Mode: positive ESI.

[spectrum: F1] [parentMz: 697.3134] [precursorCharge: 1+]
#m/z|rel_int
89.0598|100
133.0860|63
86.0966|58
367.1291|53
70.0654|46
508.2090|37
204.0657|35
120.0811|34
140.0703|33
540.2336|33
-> By mass alone: 120.0811 C8H10N+, 89.0598 C4H9O2+, 86.0966 C5H12N+, 70.0654 C4H8N+. Possible markers: 120.0811 (phenylalanine immonium), 89.0598 (polyethylene glycol unit), 86.0966 (leucine or isoleucine immonium). Ranked ion formulas (unconfirmed): C28H49N4O16+ (100% of fragment height). Retention 2.7 min.

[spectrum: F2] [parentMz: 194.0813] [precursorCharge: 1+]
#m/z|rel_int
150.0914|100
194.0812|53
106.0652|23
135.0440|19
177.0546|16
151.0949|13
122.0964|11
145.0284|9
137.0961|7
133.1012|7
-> Best ion formula, uncertain: C10H12NO3+. Confidence 0.54. Retention 2.7 min.
Assigned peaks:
- 106.0652 C7H8N+
- 122.0964 C8H12N+
- 135.0440 C8H7O2+
- 145.0284 C9H5O2+
- 150.0914 C9H12NO+
- 177.0546 C10H9O3+
- 194.0812 C10H12NO3+ (precursor)

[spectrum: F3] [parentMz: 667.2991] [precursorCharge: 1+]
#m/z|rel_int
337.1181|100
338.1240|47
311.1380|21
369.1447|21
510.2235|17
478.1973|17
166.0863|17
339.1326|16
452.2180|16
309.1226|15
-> Likely formula C34H42N4O10 ([M+H]+, ion C34H43N4O10+). Confidence 0.70. Retention 2.7 min.
Assigned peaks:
- 166.0863 C9H12NO2+
- 309.1226 C18H17N2O3+
- 311.1380 C18H19N2O3+
- 337.1181 C19H17N2O4+
- 339.1326 C19H19N2O4+
- 369.1447 C20H21N2O5+
- 452.2180 C25H30N3O5+
- 478.1973 C26H28N3O6+
- 510.2235 C27H32N3O7+

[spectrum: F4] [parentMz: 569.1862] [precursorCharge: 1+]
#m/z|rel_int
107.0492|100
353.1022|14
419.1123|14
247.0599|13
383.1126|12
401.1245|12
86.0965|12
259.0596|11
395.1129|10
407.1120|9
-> By mass alone: 86.0965 C5H12N+. Retention 2.7 min.

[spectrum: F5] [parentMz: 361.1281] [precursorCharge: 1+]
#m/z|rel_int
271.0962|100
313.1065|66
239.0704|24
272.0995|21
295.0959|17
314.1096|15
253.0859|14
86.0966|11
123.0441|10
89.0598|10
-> By mass alone: 89.0598 C4H9O2+, 86.0966 C5H12N+. Retention 2.7 min.

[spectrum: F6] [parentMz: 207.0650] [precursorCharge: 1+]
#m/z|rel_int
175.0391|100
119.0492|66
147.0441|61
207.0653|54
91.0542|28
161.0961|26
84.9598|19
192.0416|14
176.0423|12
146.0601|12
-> Likely Sinapic acid, COc1cc(C=CC(=O)O)cc(OC)c1O (C11H12O5, [M+H-H2O]+). Confidence 0.84. Retention 2.8 min.
Assigned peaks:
- 91.0542 C7H7+ benzyl/tropylium
- 119.0492 C8H7O+
- 147.0441 C9H7O2+ coumaroyl acylium
- 175.0391 C10H7O3+
- 192.0416 C10H8O4+•
- 207.0653 C11H11O4+ (precursor)
Structure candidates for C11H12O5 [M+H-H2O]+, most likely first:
- Sinapic acid, COc1cc(C=CC(=O)O)cc(OC)c1O (0.84)
- something else (0.16)

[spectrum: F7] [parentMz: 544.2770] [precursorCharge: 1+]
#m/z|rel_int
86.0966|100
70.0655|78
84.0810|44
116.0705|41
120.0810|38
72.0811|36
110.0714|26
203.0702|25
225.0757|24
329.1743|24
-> Best ion formula, uncertain: C27H38N5O7+. Confidence 0.54. Retention 2.8 min.
Assigned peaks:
- 70.0655 C4H8N+
- 72.0811 C4H10N+
- 84.0810 C5H10N+
- 86.0966 C5H12N+
- 110.0714 C5H8N3+
- 116.0705 C5H10NO2+
- 120.0810 C8H10N+
- 203.0702 C12H11O3+
- 329.1743 C20H25O4+

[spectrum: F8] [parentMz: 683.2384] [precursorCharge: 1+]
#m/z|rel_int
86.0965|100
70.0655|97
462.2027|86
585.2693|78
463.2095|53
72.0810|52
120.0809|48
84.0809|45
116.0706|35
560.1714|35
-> By mass alone: 120.0809 C8H10N+, 116.0706 C5H10NO2+, 86.0965 C5H12N+, 84.0809 C5H10N+, 72.0810 C4H10N+, 70.0655 C4H8N+. Possible markers: 120.0809 (phenylalanine immonium), 86.0965 (leucine or isoleucine immonium), 84.0809 (lysine or pipecolate immonium). Retention 2.8 min.

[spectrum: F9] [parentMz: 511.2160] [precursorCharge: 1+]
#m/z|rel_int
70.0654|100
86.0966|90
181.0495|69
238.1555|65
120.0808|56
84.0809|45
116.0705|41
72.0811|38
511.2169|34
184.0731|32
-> By mass alone: 120.0808 C8H10N+, 116.0705 C5H10NO2+, 86.0966 C5H12N+, 84.0809 C5H10N+, 72.0811 C4H10N+, 70.0654 C4H8N+. Possible markers: 120.0808 (phenylalanine immonium), 84.0809 (lysine or pipecolate immonium), 70.0654 (proline immonium). Retention 2.8 min.

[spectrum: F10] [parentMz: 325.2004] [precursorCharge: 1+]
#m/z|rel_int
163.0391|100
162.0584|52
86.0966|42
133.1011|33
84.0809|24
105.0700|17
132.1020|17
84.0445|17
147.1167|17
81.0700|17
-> By mass alone: 147.1167 C11H15+, 133.1011 C10H13+, 105.0700 C8H9+, 86.0966 C5H12N+, 84.0809 C5H10N+, 84.0445 C4H6NO+, 81.0700 C6H9+. Possible markers: 86.0966 (leucine or isoleucine immonium), 84.0809 (lysine or pipecolate immonium), 84.0445 (glutamate or glutamine fragment). Retention 2.8 min.

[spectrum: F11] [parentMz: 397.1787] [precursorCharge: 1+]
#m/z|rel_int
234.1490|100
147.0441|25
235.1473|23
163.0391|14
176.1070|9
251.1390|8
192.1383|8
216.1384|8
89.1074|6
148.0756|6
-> Best ion formula, uncertain: C19H29N2O5S+. Class: Carboxylic acids and derivatives. A better scan would help confirm this. Confidence 0.79. Retention 2.8 min.
Assigned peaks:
- 89.1074 C4H13N2+
- 147.0441 C9H7O2+
- 148.0756 C9H10NO+
- 163.0391 C9H7O3+
- 176.1070 C11H14NO+
- 192.1383 C12H18NO+
- 216.1384 C14H18NO+
- 234.1490 C14H20NO2+
- 251.1390 C13H19N2O3+

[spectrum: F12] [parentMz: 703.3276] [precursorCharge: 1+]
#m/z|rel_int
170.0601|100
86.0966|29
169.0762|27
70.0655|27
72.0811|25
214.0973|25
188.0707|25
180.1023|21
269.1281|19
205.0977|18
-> By mass alone: 86.0966 C5H12N+, 72.0811 C4H10N+, 70.0655 C4H8N+. Possible markers: 86.0966 (leucine or isoleucine immonium), 70.0655 (proline immonium). Retention 2.8 min.

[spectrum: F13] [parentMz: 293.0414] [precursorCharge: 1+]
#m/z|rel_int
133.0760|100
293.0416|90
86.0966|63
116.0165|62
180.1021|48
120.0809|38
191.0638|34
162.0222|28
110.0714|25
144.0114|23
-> By mass alone: 133.0760 C8H9N2+, 86.0966 C5H12N+. Possible markers: 86.0966 (leucine or isoleucine immonium). Ranked ion formulas (unconfirmed): C13H13N2O2S2+ (84% of fragment height). Retention 2.8 min.

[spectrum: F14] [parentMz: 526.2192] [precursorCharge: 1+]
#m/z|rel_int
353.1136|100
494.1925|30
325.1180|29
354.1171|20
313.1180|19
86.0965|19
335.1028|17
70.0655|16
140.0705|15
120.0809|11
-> Best ion formula, uncertain: C27H32N3O8+. Confidence 0.53. Retention 2.8 min.
Assigned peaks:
- 70.0655 C4H8N+
- 86.0965 C5H12N+
- 120.0809 C8H10N+
- 140.0705 C7H10NO2+
- 313.1180 C17H17N2O4+
- 325.1180 C18H17N2O4+
- 335.1028 C19H15N2O4+
- 353.1136 C19H17N2O5+
- 494.1925 C26H28N3O7+

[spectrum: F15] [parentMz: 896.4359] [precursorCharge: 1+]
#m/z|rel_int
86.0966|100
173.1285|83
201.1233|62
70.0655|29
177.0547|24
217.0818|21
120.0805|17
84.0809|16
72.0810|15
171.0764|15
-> Best ion formula, uncertain: C39H62N9O15+. Confidence 0.66. Retention 2.8 min.
Assigned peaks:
- 70.0655 C4H8N+
- 72.0810 C4H10N+
- 84.0809 C5H10N+
- 86.0966 C5H12N+
- 120.0805 C8H10N+
- 171.0764 C7H11N2O3+
- 173.1285 C8H17N2O2+
- 177.0547 C10H9O3+
- 201.1233 C9H17N2O3+

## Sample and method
Species: Mus musculus
Instrument: Q Exactive
Preparation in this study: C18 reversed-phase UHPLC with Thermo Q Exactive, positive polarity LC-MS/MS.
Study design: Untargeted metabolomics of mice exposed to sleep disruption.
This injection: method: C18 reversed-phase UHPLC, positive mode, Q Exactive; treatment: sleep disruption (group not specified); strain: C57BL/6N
Project: ONR MouseStudy
MassIVE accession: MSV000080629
